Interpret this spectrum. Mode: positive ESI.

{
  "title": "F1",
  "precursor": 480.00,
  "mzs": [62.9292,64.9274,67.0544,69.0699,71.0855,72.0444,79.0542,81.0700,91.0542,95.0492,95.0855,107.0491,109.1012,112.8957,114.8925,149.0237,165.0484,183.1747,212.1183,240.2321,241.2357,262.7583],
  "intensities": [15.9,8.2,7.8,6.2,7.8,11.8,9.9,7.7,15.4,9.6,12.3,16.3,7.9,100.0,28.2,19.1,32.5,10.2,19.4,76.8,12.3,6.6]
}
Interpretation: Reads as inorganic or metal-containing ion. A better scan would help confirm this. Eluted at 1340 s.

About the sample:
Run type: blank
Method: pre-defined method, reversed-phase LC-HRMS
